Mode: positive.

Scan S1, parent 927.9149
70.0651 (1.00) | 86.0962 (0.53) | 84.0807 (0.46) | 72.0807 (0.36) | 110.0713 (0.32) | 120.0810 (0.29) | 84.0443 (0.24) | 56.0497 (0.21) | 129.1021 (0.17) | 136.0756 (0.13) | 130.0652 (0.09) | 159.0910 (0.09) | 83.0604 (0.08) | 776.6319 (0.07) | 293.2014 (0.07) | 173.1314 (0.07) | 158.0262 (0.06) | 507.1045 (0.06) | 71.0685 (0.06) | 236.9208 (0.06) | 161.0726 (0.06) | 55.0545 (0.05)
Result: Small ions: 159.0910 C10H11N2+, 136.0756 C8H10NO+, 130.0652 C9H8N+, 129.1021 C6H13N2O+, 120.0810 C8H10N+, 110.0713 C5H8N3+, 86.0962 C5H12N+, 84.0807 C5H10N+, 84.0443 C4H6NO+, 83.0604 C4H7N2+, 72.0807 C4H10N+, 70.0651 C4H8N+, 56.0497 C3H6N+, 55.0545 C4H7+. Eluted at 5.6 min.

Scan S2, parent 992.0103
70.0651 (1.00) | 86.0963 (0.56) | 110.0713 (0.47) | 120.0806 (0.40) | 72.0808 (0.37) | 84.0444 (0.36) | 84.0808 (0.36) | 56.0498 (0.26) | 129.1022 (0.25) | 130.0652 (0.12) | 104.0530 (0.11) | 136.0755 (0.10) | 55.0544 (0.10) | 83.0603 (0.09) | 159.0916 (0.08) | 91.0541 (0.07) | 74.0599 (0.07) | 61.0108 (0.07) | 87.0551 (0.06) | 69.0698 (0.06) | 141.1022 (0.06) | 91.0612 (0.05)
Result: Small ions: 159.0916 C10H11N2+, 141.1022 C7H13N2O+, 136.0755 C8H10NO+, 130.0652 C9H8N+, 129.1022 C6H13N2O+, 120.0806 C8H10N+, 110.0713 C5H8N3+, 91.0541 C7H7+, 87.0551 C3H7N2O+, 86.0963 C5H12N+, 84.0808 C5H10N+, 84.0444 C4H6NO+, 83.0603 C4H7N2+, 74.0599 C3H8NO+, 72.0808 C4H10N+, 70.0651 C4H8N+, 69.0698 C5H9+, 56.0498 C3H6N+, 55.0544 C4H7+. Eluted at 5.6 min.

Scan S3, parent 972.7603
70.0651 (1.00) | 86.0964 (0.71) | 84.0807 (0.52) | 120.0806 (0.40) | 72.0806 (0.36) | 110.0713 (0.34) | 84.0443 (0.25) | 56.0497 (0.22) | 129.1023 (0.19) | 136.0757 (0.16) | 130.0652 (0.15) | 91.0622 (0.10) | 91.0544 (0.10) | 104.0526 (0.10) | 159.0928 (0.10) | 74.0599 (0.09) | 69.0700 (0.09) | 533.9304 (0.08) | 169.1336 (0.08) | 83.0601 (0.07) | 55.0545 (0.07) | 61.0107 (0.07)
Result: Small ions: 169.1336 C9H17N2O+, 136.0757 C8H10NO+, 130.0652 C9H8N+, 129.1023 C6H13N2O+, 120.0806 C8H10N+, 110.0713 C5H8N3+, 91.0544 C7H7+, 86.0964 C5H12N+, 84.0807 C5H10N+, 84.0443 C4H6NO+, 83.0601 C4H7N2+, 74.0599 C3H8NO+, 72.0806 C4H10N+, 70.0651 C4H8N+, 69.0700 C5H9+, 56.0497 C3H6N+, 55.0545 C4H7+. Eluted at 5.6 min.

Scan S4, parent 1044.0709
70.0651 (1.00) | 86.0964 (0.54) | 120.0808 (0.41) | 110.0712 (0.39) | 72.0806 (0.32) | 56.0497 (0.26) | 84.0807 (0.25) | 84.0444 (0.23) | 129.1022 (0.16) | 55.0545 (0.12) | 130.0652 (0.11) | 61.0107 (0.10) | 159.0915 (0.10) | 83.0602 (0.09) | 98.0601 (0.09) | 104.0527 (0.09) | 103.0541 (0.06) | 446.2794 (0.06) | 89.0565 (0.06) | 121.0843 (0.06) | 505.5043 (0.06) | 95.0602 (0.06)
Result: Small ions: 159.0915 C10H11N2+, 130.0652 C9H8N+, 129.1022 C6H13N2O+, 120.0808 C8H10N+, 110.0712 C5H8N3+, 103.0541 C8H7+, 98.0601 C5H8NO+, 95.0602 C5H7N2+, 86.0964 C5H12N+, 84.0807 C5H10N+, 84.0444 C4H6NO+, 83.0602 C4H7N2+, 72.0806 C4H10N+, 70.0651 C4H8N+, 56.0497 C3H6N+, 55.0545 C4H7+. Eluted at 5.6 min.

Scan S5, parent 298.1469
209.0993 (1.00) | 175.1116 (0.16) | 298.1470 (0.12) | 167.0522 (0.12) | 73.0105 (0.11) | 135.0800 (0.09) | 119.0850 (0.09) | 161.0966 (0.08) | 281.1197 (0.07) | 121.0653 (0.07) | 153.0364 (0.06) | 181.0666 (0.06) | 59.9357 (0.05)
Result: Best ion formula, uncertain: C15H24NO3S+. Eluted at 5.9 min.
Fragment ions: 73.0105 C3H5S+ | 119.0850 C9H11+ | 121.0653 C8H9O+ | 135.0800 C9H11O+ | 153.0364 C8H9OS+ | 161.0966 C11H13O+ | 167.0522 C9H11OS+ | 175.1116 C12H15O+ | 209.0993 C12H17OS+ (C3H7NO2 lost) | 281.1197 C15H21O3S+ (NH3 lost) | 298.1470 precursor

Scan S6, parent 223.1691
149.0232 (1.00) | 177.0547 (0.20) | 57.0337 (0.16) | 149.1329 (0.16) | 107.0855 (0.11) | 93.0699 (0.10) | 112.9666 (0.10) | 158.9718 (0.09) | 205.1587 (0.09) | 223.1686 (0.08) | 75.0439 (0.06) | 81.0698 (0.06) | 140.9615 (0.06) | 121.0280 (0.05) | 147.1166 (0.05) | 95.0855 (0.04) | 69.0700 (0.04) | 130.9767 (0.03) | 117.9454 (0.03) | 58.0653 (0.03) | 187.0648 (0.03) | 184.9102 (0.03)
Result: The ion is C14H23O2+. A better scan would help confirm this. Much of the strong signal is not assigned to this ion. Eluted at 6.3 min.

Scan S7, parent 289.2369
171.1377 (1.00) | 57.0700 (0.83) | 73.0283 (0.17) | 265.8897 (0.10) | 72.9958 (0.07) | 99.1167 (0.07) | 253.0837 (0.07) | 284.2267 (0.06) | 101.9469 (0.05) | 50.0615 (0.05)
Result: Tentatively 2-(2-butoxyethoxy)ethyl 2-ethylhexanoate, CCCCOCCOCCOC(=O)C(CC)CCCC (C16H32O4, [M+H]+). Eluted at 8.1 min.
Structure candidates for C16H32O4 [M+H]+, most likely first: 2-(2-butoxyethoxy)ethyl 2-ethylhexanoate, CCCCOCCOCCOC(=O)C(CC)CCCC 51% | none of these 49%
Fragment ions: 57.0700 C4H9+ | 73.0283 C3H5O2+ | 99.1167 C7H15+ | 171.1377 C10H19O2+

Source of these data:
Organism or sample type: Mus musculus
Mass spectrometer: Q Exactive
Study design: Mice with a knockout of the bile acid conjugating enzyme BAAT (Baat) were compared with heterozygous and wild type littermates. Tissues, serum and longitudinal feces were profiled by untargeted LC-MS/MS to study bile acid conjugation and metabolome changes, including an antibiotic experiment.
Sample metadata: extract: 70% methanol; material: kidney; genotype: Baat knockout
Study: BAAT knockout mouse metabolome
